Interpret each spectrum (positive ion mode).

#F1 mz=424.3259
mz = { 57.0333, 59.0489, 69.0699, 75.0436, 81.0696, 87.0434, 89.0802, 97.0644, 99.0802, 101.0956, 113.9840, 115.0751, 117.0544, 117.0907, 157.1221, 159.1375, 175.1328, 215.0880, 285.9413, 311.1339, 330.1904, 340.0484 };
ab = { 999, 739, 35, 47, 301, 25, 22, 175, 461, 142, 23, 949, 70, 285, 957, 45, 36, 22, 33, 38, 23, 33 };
ion = ["C3H5O+", "C3H7O+", "", "C3H7O2+", "C6H9+", "", "", "C6H9O+", "C6H11O+", "C6H13O+", "", "C6H11O2+", "C5H9O3+", "C6H13O2+", "C9H17O2+", "C9H19O2+", "", "", "", "", "", ""]
Identity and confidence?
Tentatively C=CCOCC(C)OCC(C)OCC(C)OCC(C)OCC(C)OCC(C)O (C21H42O7, [M+NH4]+). Likely class: Organooxygen compounds. Retention time: 15.1 min.
Chance of each structure for C21H42O7 [M+NH4]+: C=CCOCC(C)OCC(C)OCC(C)OCC(C)OCC(C)OCC(C)O, p=0.62; C=CCOC(C)COC(C)COC(C)COC(C)COC(C)COC(C)CO (in silico), p=0.03; other, p=0.35

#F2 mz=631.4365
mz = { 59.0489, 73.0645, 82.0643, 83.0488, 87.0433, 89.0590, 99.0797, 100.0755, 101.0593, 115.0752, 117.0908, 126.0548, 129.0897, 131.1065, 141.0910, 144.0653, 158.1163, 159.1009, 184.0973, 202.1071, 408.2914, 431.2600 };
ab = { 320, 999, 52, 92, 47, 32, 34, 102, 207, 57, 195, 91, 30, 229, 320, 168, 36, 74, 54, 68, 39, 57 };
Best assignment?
Fragments with one fitting formula: 159.1009 C8H15O3+, 144.0653 C6H10NO3+, 141.0910 C8H13O2+, 131.1065 C7H15O2+, 126.0548 C6H8NO2+, 117.0908 C6H13O2+, 115.0752 C6H11O2+, 101.0593 C5H9O2+, 100.0755 C5H10NO+, 83.0488 C5H7O+, 73.0645 C4H9O+, 59.0489 C3H7O+. Retention time: 15.1 min.

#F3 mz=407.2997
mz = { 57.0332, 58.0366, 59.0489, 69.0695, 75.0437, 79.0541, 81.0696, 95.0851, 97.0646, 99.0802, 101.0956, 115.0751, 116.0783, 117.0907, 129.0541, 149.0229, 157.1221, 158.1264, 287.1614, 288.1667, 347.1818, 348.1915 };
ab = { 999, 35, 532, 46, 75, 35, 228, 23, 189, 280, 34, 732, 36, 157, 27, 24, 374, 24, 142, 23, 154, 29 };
ion = ["C3H5O+", "", "C3H7O+", "C5H9+", "C3H7O2+", "", "C6H9+", "", "C6H9O+", "C6H11O+", "", "C6H11O2+", "", "C6H13O2+", "", "", "C9H17O2+", "", "", "", "", ""]
Annotation?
Tentatively C=CCOCC(C)OCC(C)OCC(C)OCC(C)OCC(C)OCC(C)O (C21H42O7, [M+H]+). Likely class: Organooxygen compounds. Retention time: 15.2 min.
Chance of each structure for C21H42O7 [M+H]+: C=CCOCC(C)OCC(C)OCC(C)OCC(C)OCC(C)OCC(C)O, p=0.55; other, p=0.45

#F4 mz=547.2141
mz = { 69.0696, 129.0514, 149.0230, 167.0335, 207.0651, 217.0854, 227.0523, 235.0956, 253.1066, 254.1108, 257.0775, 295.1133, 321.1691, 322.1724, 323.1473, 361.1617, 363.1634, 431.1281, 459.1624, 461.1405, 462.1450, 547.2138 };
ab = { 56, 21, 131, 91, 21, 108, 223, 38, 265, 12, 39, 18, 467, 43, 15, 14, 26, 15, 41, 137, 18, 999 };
ion = ["C5H9+", "C4H10NaO3+", "C8H5O3+", "C8H7O4+", "C11H11O4+", "C13H13O3+", "C8H12NaO6+", "C13H15O4+", "C13H17O5+", "", "C13H14NaO4+", "", "C18H25O5+", "", "", "", "C16H27O9+", "", "C22H28NaO9+ (C4H8O2 lost)", "C21H26NaO10+ (C5H10O lost)", "", "C26H36NaO11+ (precursor)"]
Annotation?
Ion C26H36NaO11+, likely [M+Na]+ of C26H36O11; structure open. Retention time: 15.2 min.

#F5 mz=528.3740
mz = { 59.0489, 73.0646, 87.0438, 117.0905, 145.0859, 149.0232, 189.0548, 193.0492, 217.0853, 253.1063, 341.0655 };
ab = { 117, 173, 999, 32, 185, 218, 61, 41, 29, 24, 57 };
ion = ["C3H7O+", "C4H9O+", "C4H7O2+", "", "C7H13O3+", "C8H5O3+", "C11H9O3+", "C10H9O4+", "", "", ""]
Identity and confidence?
Ion C25H54NO10+, likely [M+NH4]+ of C25H50O10; structure open. Retention time: 15.6 min.

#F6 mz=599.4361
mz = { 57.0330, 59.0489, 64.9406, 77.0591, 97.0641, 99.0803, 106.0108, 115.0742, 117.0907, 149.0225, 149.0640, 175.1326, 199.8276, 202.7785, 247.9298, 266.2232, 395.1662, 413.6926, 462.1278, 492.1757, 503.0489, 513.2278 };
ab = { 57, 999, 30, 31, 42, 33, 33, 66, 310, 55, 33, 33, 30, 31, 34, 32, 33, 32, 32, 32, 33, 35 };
ion = ["C3H5O+", "C3H7O+", "", "", "C6H9O+", "", "", "C6H11O2+", "C6H13O2+", "C8H5O3+", "", "", "", "", "", "", "", "", "", "", "", ""]
What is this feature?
[M+H]+ of C30H62O11, probably PPG (10), CC(O)COC(C)COC(C)COC(C)COC(C)COC(C)COC(C)COC(C)COC(C)COC(C)CO. Likely class: Organooxygen compounds. Retention time: 15.6 min.
Chance of each structure for C30H62O11 [M+H]+: PPG (10), CC(O)COC(C)COC(C)COC(C)COC(C)COC(C)COC(C)COC(C)COC(C)COC(C)CO, p=0.70; CC(O)COC(C)COC(C)COC(C)COC(C)COCC(C)OCC(C)OCC(C)OCC(C)OCC(C)O, p=0.05; other, p=0.25

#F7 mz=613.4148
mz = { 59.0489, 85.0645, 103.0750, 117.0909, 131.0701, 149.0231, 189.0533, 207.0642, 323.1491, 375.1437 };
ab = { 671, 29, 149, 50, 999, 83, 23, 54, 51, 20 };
ion = ["C3H7O+", "", "C5H11O2+", "C6H13O2+", "C6H11O3+", "C8H5O3+", "", "C11H11O4+", "C17H23O6+", ""]
What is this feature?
Ion formula probably C30H61O12+. This ion alone may not settle the call. Retention time: 15.7 min.

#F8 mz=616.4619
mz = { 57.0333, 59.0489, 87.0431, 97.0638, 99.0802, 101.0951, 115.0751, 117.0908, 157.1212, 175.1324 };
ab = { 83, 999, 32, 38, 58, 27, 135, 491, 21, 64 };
ion = ["C3H5O+", "C3H7O+", "", "", "C6H11O+", "", "C6H11O2+", "C6H13O2+", "", "C9H19O3+"]
What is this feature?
[M+NH4]+ of C30H62O11, probably PPG (10), CC(O)COC(C)COC(C)COC(C)COC(C)COC(C)COC(C)COC(C)COC(C)COC(C)CO. Likely class: Organooxygen compounds. Retention time: 15.7 min.
Chance of each structure for C30H62O11 [M+NH4]+: PPG (10), CC(O)COC(C)COC(C)COC(C)COC(C)COC(C)COC(C)COC(C)COC(C)COC(C)CO, p=0.80; CC(O)COC(C)COC(C)COC(C)COC(C)COCC(C)OCC(C)OCC(C)OCC(C)OCC(C)O, p=0.06; other, p=0.14

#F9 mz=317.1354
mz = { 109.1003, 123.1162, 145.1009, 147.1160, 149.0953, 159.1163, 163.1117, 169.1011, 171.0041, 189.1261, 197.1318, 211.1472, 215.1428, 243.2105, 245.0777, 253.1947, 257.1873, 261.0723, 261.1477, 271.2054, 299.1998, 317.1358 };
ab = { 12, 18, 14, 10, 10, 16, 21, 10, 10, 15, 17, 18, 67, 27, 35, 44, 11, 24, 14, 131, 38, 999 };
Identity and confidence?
Ion formula probably C16H22NaO5+. Retention time: 15.7 min.

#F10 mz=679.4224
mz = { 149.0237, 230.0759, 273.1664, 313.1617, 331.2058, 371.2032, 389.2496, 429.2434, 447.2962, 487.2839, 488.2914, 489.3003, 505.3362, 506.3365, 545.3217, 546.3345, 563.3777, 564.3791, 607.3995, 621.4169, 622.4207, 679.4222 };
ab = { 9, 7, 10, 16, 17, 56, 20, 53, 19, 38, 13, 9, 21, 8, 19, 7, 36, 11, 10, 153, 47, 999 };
ion = ["C8H5O3+", "", "C12H26NaO5+", "C14H26NaO6+", "C24H27O+", "C17H32NaO7+", "C18H38NaO7+", "", "", "", "", "", "C26H49O9+", "", "", "", "C29H55O10+", "", "", "C30H62NaO11+ (C2H2O2 lost)", "", "C32H64NaO13+ (precursor)"]
What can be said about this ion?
Ion formula probably C32H64NaO13+. Retention time: 15.8 min.
Chance of each structure for C32H64O13 [M+Na]+: CC(O)COC(C)COC(C)COC(C)COC(C)COC(C)COC(C)COC(C)COC(C)COC(C)COCC(=O)O (in silico), p=0.14; other, p=0.86

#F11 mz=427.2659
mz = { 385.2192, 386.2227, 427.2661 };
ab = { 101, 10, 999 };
ion = ["C18H34NaO7+ (C3H6 lost)", "", "C21H40NaO7+ (precursor)"]
What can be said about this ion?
Ion C21H40NaO7+, likely [M+Na]+ of C21H40O7; structure open. This ion alone may not settle the call. Retention time: 15.9 min.

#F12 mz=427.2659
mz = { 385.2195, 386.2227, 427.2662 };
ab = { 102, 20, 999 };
ion = ["C18H34NaO7+ (C3H6 lost)", "", "C21H40NaO7+ (precursor)"]
What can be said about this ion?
Ion C21H40NaO7+, likely [M+Na]+ of C21H40O7; structure open. This ion alone may not settle the call. Retention time: 15.9 min.

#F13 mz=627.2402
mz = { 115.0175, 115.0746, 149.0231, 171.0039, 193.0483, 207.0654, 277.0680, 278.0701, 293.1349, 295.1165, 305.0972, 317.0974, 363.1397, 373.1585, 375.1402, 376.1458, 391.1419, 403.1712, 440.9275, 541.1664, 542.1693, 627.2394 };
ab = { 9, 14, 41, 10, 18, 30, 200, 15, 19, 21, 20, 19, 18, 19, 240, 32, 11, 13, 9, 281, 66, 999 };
ion = ["", "C6H11O2+", "C8H5O3+", "", "C10H9O4+", "C11H11O4+", "C12H14NaO6+", "", "C14H22NaO5+", "C15H19O6+", "", "", "C17H24NaO7+", "", "C18H24NaO7+", "", "", "C20H28NaO7+", "", "C26H30NaO11+ (C5H10O lost)", "", "C31H40NaO12+ (precursor)"]
Identity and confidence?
Ion C31H40NaO12+, likely [M+Na]+ of C31H40O12; structure open. Retention time: 15.9 min.

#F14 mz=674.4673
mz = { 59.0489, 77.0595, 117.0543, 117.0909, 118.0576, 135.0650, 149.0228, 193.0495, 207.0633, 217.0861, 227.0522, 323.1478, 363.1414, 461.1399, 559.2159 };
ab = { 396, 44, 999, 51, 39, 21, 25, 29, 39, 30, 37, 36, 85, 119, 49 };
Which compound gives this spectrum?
Fragments with one fitting formula: 117.0909 C6H13O2+, 117.0543 C5H9O3+, 59.0489 C3H7O+. Retention time: 16.0 min.

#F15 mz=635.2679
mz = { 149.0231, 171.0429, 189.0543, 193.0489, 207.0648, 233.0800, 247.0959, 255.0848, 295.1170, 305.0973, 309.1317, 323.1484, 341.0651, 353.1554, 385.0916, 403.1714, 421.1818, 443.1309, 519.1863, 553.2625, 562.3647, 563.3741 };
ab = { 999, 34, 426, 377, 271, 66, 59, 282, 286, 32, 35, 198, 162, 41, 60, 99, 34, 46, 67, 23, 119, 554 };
ion = ["C8H5O3+", "", "C11H9O3+", "C10H9O4+", "C11H11O4+", "C13H13O4+", "C14H15O4+", "C12H15O6+", "C15H19O6+", "", "", "C17H23O6+", "C18H13O7+", "", "C20H17O8+", "", "", "", "C26H31O11+", "", "", ""]
Annotation?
Ion C32H43O13+, likely [M+H]+ of C32H42O13; structure open. This ion alone may not settle the call. Retention time: 16.0 min.

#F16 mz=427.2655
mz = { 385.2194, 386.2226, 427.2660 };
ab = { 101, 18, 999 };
ion = ["C18H34NaO7+ (C3H6 lost)", "", "C21H40NaO7+ (precursor)"]
What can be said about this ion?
Ion C21H40NaO7+, likely [M+Na]+ of C21H40O7; structure open. This ion alone may not settle the call. Retention time: 16.0 min.

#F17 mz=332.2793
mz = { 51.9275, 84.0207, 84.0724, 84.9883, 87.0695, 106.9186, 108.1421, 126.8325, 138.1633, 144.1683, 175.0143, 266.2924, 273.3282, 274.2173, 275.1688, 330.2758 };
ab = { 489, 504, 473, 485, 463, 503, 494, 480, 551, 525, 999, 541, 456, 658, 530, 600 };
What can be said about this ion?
Ion formula probably C18H38NO4+. This scan alone may not settle the call. Retention time: 16.1 min.

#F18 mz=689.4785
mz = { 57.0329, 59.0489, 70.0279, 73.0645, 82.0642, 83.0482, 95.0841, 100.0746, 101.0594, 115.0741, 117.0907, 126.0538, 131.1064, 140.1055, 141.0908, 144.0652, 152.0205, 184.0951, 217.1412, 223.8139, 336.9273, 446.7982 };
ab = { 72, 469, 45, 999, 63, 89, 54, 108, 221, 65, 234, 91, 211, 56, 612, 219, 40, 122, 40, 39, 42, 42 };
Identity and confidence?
Fragments with one fitting formula: 144.0652 C6H10NO3+, 141.0908 C8H13O2+, 131.1064 C7H15O2+, 117.0907 C6H13O2+, 101.0594 C5H9O2+, 73.0645 C4H9O+, 59.0489 C3H7O+, 57.0329 C3H5O+. Retention time: 16.2 min.

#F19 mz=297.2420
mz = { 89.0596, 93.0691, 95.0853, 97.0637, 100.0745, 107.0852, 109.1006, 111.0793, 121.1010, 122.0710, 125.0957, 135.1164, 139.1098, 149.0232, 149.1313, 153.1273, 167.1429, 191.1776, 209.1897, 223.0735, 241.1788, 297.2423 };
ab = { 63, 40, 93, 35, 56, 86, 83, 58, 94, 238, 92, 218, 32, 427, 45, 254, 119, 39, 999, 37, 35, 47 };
ion = ["", "C7H9+", "C7H11+", "", "", "C8H11+", "C8H13+", "C7H11O+", "C9H13+", "", "C8H13O+", "C10H15+", "", "", "C11H17+", "C10H17O+", "C11H19O+", "", "C14H25O+ (C4H8O2 lost)", "", "", "C18H33O3+ (precursor)"]
Best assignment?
Ion C18H33O3+, likely [M+H]+ of C18H32O3; structure open. Retention time: 16.3 min.

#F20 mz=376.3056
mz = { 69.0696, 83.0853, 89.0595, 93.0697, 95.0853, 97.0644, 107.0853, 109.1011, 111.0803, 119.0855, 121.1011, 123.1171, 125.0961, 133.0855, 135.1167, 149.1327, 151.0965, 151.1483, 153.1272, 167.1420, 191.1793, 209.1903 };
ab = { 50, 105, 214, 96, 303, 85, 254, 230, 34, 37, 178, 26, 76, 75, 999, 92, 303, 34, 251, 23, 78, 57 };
ion = ["C5H9+", "C6H11+", "", "C7H9+", "C7H11+", "C6H9O+", "C8H11+", "C8H13+", "", "", "C9H13+", "", "C8H13O+", "", "C10H15+", "C11H17+", "C6H15O4+", "", "C10H17O+", "", "C14H23+", ""]
Best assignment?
Ion C20H42NO5+, likely [M+NH4]+ of C20H38O5; structure open. Retention time: 16.3 min.

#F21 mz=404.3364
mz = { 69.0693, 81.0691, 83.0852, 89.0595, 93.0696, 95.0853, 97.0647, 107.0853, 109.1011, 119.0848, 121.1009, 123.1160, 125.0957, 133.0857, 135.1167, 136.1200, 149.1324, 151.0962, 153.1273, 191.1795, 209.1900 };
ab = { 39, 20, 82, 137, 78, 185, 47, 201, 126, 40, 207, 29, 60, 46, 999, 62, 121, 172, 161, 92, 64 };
ion = ["", "", "C6H11+", "", "C7H9+", "C7H11+", "C6H9O+", "C8H11+", "C8H13+", "", "C9H13+", "", "C8H13O+", "", "C10H15+", "", "C11H17+", "C6H15O4+", "C10H17O+", "C14H23+", "C14H25O+"]
Best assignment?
Ion formula probably C22H46NO5+. This scan alone may not settle the call. Retention time: 16.3 min.

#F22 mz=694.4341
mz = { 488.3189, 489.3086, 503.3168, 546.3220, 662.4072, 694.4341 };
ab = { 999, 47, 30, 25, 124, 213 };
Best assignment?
Precursor loses CH4O to 662.4072. Formula candidates: C38H64NO8S+ (94% of fragment height). Retention time: 16.4 min.

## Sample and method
Source given for the study: environmental samples
Instrument: Q Exactive
Preparation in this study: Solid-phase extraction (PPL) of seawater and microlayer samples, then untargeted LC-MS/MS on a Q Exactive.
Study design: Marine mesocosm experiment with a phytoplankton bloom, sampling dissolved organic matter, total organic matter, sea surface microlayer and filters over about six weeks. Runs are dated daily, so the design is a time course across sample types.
This injection: extract: solid-phase extraction (PPL); material: filter; setting: seaspray mesocosm
Title: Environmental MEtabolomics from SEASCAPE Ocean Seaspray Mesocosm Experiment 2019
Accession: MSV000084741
